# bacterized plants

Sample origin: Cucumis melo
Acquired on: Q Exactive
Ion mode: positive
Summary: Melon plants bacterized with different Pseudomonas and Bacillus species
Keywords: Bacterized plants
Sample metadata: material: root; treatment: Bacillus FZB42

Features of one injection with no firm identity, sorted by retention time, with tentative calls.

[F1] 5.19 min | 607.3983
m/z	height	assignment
495.405	100.0
169.026	8.6	C9H6NaO2+
165.128	8.3	C11H17O+
147.117	13.8	C11H15+
123.117	9.2	C9H15+
109.101	13.5	C8H13+
95.086	46.2	C7H11+
85.065	10.8	C5H9O+
83.086	9.0	C6H11+
81.070	36.9	C6H9+
-> Tentative composition C36H56NaO6+. Another ion of the same compound would help confirm this. (p = 0.86)

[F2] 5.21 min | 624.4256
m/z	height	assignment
495.405	100.0	C30H55O5+
169.026	8.9	C4H10O5P+
165.128	4.3	C11H17O+
147.117	10.0	C11H15+
123.117	6.6	C9H15+
109.101	4.5	C8H13+
95.086	24.2	C7H11+
85.101	4.2	C6H13+
85.065	6.4	C5H9O+
83.086	5.5	C6H11+
81.070	22.1	C6H9+
-> Tentative composition C31H63NO9P+. (p = 0.54)

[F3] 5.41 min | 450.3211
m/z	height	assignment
450.317	4.1
327.232	16.9
255.211	32.6	C19H27+ (piece *C1(C)CCCC2(C)c3ccc(C(C)C)cc3CCC12)
205.196	4.3	C15H25+
185.134	7.8	C14H17+
173.133	100.0	C13H17+
-> [M+NH4]+ of C26H40O5, probably CC(C)c1ccc2c(c1)CCC1C(C)(C(=O)OCCOCCOCCO)CCCC21C. Likely class: Prenol lipids. (p = 0.74).
Structure candidates for C26H40O5 [M+NH4]+, most likely first: CC(C)c1ccc2c(c1)CCC1C(C)(C(=O)OCCOCCOCCO)CCCC21C: 74% | other: 26%

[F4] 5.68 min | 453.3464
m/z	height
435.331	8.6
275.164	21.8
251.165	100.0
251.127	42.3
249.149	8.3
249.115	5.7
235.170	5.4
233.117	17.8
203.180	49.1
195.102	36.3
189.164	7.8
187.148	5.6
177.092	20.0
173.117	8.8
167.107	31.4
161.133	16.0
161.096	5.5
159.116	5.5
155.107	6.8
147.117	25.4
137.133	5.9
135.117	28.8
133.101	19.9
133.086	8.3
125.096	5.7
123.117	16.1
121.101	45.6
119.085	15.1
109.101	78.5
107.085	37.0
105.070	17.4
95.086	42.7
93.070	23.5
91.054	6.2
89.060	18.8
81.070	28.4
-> By mass alone: 161.133 C12H17+, 159.116 C12H15+, 155.107 C9H15O2+, 147.117 C11H15+, 137.133 C10H17+, 135.117 C10H15+, 133.101 C10H13+, 125.096 C8H13O+, 123.117 C9H15+, 121.101 C9H13+, 119.085 C9H11+, 109.101 C8H13+, 107.085 C8H11+, 105.070 C8H9+, 95.086 C7H11+, 93.070 C7H9+, 91.054 C7H7+, 89.060 C4H9O2+, 81.070 C6H9+. Possible markers: 89.060 (polyethylene glycol unit).

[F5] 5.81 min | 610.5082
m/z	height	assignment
575.462	19.9
557.456	38.3	C36H61O4+
539.450	23.2
352.803	6.4
297.701	5.7
295.227	88.1	C18H31O3+
292.753	5.9
277.217	100.0	C18H29O2+
259.205	40.2	C18H27O+
241.195	10.1	C18H25+
179.143	7.1	C12H19O+
171.117	7.2	C13H15+
161.133	6.0	C12H17+
159.117	13.8	C12H15+
153.127	6.2	C10H17O+
149.133	13.1	C11H17+
147.117	11.8	C11H15+
145.101	9.5	C11H13+
139.113	11.3	C9H15O+
137.096	9.9	C9H13O+
135.117	57.9	C10H15+
133.101	12.9	C10H13+
131.086	6.5	C10H11+
125.096	13.2	C8H13O+
123.117	13.0	C9H15+
121.101	63.0	C9H13+
119.086	24.7	C9H11+
109.101	38.8	C8H13+
107.086	48.5	C8H11+
97.102	24.0	C7H13+
95.086	57.1	C7H11+
93.070	45.6	C7H9+
91.055	6.4	C7H7+
83.086	27.8	C6H11+
81.070	39.6	C6H9+
79.055	26.4	C6H7+
-> C36H68NO6+; most likely C36H64O6 as [M+NH4]+. No structure assigned. (p = 0.72)

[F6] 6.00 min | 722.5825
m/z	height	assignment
475.392	15.8	C29H51N2O3+
447.396	13.9	C28H51N2O2+
231.171	38.4	C11H23N2O3+
185.165	9.7	C10H21N2O+
86.097	100.0	C5H12N+
-> Tentative composition C40H76N5O6+. A better scan would help confirm this. (p = 0.72)

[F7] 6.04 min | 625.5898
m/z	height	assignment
589.568	38.5	C38H73N2O2+
325.322	26.4	C20H41N2O+
308.295	100.0	C20H38NO+
307.311	39.2	C20H39N2+
-> [M+H]+ of C38H76N2O4; a weak lead is CCCCCCC(O)CCCCCCCCCCC(=O)NCCNC(=O)CCCCCCCCCCC(O)CCCCCC or something close to it. Likely class: Fatty Acyls. (p = 0.55).
Structure candidates for C38H76N2O4 [M+H]+, most likely first: CCCCCCC(O)CCCCCCCCCCC(=O)NCCNC(=O)CCCCCCCCCCC(O)CCCCCC: 55% | other: 45%

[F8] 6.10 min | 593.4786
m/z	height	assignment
575.471	5.7	C36H63O5+
557.458	46.9	C36H61O4+
539.448	33.2	C36H59O3+
521.438	20.5	C36H57O2+
326.829	5.1
277.217	100.0	C18H29O2+
259.205	9.6	C18H27O+
241.195	5.4	C18H25+
175.149	6.5	C13H19+
173.133	5.5	C13H17+
165.129	6.1
163.112	6.5	C11H15O+
161.133	9.3	C12H17+
159.117	16.5	C12H15+
151.112	6.8	C10H15O+
149.133	25.3	C11H17+
147.117	16.9	C11H15+
145.101	19.4	C11H13+
137.097	5.6	C9H13O+
135.117	76.1	C10H15+
133.101	25.0	C10H13+
131.085	7.7	C10H11+
123.117	5.7	C9H15+
121.101	95.1	C9H13+
119.086	17.1	C9H11+
117.070	8.6	C9H9+
109.102	20.9	C8H13+
107.086	34.8	C8H11+
105.070	8.7	C8H9+
97.101	19.3	C7H13+
95.086	40.9	C7H11+
93.070	43.7	C7H9+
91.054	16.4	C7H7+
83.086	19.1	C6H11+
81.070	60.7	C6H9+
79.055	22.6	C6H7+
-> Tentative composition C36H65O6+. This spectrum alone may not be enough to confirm it. (p = 0.56)

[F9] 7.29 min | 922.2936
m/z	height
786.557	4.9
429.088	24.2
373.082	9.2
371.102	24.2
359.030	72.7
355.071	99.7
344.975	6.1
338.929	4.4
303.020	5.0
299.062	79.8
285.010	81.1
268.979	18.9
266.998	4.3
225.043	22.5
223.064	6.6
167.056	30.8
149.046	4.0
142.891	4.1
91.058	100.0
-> Likely siloxane background ion. (p = 0.95)
